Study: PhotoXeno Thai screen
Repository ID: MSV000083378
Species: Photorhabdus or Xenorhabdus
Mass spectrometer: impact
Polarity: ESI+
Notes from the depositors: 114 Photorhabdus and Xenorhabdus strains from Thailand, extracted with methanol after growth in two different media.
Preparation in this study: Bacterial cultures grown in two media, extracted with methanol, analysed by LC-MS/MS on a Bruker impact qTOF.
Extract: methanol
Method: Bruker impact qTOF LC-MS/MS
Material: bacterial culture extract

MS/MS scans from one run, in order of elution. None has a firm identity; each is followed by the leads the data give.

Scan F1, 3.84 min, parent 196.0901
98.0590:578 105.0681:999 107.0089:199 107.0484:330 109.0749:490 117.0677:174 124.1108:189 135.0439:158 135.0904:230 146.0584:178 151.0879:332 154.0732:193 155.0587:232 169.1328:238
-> No formula scored well. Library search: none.

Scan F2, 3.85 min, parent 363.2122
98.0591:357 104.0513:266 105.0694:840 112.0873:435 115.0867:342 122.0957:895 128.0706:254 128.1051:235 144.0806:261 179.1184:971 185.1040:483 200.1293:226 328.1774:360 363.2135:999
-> Neutral losses: H2O + NH3 to 328.1774. By mass alone: 115.0867 C5H11N2O+. Tentative formulas, best first: C17H27N6O3+ (95% of fragment height); C16H31N2O7+ (92% of fragment height). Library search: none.

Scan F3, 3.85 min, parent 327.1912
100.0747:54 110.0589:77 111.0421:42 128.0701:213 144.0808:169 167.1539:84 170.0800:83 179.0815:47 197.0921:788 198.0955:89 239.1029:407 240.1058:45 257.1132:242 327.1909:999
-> Tentative formulas, best first: C16H27N2O5+ (92% of fragment height). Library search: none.
